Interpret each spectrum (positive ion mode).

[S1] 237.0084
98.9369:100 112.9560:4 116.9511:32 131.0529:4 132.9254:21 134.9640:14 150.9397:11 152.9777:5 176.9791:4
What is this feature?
Reads as inorganic or metal-containing ion. Estimated probability 0.80. RT = 1.7 min

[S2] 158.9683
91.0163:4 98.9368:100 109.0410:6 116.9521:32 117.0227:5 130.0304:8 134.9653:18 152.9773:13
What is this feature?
Reads as inorganic or metal-containing ion. Estimated probability 0.80. RT = 1.8 min

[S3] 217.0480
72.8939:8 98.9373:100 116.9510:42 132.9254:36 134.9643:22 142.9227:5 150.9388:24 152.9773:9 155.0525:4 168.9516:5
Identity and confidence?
Reads as inorganic or metal-containing ion. Estimated probability 0.80. RT = 1.9 min

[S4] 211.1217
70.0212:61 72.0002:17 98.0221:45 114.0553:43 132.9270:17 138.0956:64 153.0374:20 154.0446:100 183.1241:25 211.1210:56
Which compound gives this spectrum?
Unassigned. RT = 2.1 min

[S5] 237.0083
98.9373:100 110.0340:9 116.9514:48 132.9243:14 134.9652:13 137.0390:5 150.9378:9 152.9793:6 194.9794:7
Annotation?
Reads as inorganic or metal-containing ion. Estimated probability 0.80. RT = 2.3 min

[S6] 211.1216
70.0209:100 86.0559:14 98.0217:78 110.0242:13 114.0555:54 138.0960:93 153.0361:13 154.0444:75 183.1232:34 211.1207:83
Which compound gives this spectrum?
No annotation. RT = 2.7 min

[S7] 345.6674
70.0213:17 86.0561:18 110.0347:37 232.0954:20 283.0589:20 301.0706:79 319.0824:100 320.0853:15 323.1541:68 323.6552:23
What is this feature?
Fragments with one fitting formula: 110.0347 C4H4N3O+. RT = 2.8 min

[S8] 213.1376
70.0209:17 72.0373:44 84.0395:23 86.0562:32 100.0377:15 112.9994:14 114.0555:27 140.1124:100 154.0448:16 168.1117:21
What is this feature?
No annotation. RT = 3.0 min

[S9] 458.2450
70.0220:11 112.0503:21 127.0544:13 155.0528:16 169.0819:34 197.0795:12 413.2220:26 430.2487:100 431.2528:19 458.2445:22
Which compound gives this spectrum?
Mass differences fit CO to 430.2487, CH3NO to 413.2220. Fragments with one fitting formula: 127.0544 C10H7+, 112.0503 C4H6N3O+. RT = 3.0 min

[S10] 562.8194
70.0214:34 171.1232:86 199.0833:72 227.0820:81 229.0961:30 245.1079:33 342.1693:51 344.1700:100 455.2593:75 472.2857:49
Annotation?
Fragments with one fitting formula: 171.1232 C7H15N4O+. RT = 3.4 min

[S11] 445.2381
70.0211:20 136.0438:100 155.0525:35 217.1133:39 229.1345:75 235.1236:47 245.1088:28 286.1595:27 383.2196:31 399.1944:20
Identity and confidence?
Probably not a sample metabolite as such: magnesium adduct ion, MgC17H38N2O8Na+. Estimated probability 0.53. RT = 3.4 min

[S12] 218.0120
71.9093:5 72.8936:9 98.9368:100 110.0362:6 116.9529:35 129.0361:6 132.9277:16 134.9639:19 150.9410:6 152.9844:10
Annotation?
Reads as inorganic or metal-containing ion. Estimated probability 0.80. RT = 3.7 min

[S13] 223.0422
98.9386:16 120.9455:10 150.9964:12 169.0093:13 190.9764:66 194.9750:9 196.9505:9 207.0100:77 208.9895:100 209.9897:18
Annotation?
Reads as inorganic or metal-containing ion. A better scan would help confirm this. Estimated probability 0.67. RT = 4.0 min

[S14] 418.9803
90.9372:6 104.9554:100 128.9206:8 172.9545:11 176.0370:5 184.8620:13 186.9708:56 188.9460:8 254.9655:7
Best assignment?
Reads as inorganic or metal-containing ion. Estimated probability 0.80. RT = 6.1 min

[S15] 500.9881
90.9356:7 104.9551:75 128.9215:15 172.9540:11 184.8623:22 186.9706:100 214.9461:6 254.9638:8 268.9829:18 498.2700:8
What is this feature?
Reads as inorganic or metal-containing ion. Estimated probability 0.80. RT = 6.3 min

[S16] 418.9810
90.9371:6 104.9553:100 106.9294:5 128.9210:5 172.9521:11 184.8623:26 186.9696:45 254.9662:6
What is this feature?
Reads as inorganic or metal-containing ion. Estimated probability 0.80. RT = 6.5 min

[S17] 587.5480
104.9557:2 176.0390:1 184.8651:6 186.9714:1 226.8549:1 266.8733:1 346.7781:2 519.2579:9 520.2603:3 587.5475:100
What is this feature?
Reads as inorganic or metal-containing ion. A better scan would help confirm this. Estimated probability 0.78. RT = 7.0 min

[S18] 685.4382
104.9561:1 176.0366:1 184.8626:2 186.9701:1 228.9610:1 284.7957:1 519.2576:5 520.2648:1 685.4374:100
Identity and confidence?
Best ion formula, uncertain: C42H63NaO4P+. Another ion of the same compound would help confirm this. RT = 7.3 min

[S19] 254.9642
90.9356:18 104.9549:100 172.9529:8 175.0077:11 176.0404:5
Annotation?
Reads as inorganic or metal-containing ion. Estimated probability 0.80. RT = 7.7 min

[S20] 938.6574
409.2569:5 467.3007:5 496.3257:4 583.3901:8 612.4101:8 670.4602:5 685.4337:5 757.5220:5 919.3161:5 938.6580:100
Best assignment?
Unknown. RT = 8.7 min

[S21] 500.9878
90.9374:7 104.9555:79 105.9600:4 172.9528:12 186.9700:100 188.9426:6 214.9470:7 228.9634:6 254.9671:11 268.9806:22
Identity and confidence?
Reads as inorganic or metal-containing ion. Estimated probability 0.80. RT = 9.5 min

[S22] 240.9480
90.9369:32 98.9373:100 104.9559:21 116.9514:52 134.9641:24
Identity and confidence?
Reads as inorganic or metal-containing ion. Estimated probability 0.80. RT = 9.5 min

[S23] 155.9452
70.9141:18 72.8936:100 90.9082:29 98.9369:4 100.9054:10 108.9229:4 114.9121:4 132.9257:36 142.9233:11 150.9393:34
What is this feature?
Reads as inorganic or metal-containing ion. Estimated probability 0.80. RT = 9.6 min

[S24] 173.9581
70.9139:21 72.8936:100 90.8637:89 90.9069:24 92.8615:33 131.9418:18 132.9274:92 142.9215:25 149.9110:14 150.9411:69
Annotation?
Reads as inorganic or metal-containing ion. Estimated probability 0.80. RT = 9.6 min

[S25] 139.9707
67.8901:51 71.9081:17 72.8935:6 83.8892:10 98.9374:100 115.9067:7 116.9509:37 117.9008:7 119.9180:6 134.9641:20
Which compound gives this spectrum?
Reads as inorganic or metal-containing ion. Estimated probability 0.80. RT = 9.7 min

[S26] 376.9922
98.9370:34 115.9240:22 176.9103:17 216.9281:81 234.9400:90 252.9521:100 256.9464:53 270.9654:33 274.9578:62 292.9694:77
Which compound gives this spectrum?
Reads as inorganic or metal-containing ion. Estimated probability 0.80. RT = 9.7 min

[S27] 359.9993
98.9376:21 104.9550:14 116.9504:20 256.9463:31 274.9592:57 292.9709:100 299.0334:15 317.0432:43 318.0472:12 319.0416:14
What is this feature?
Reads as inorganic or metal-containing ion. Estimated probability 0.80. RT = 9.8 min

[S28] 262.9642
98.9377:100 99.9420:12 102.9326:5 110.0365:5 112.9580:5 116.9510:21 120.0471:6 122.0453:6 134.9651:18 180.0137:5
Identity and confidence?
Reads as inorganic or metal-containing ion. Estimated probability 0.80. RT = 9.9 min

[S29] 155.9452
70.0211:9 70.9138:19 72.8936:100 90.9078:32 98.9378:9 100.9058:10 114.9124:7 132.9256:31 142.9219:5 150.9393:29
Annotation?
Reads as inorganic or metal-containing ion. Estimated probability 0.80. RT = 9.9 min

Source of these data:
Organism or sample type: Paenibacillus
Acquired on: impact HD
This injection: material: bacterial culture extract; treatment: coffee extract; time: 96 h; medium: BHI
Title: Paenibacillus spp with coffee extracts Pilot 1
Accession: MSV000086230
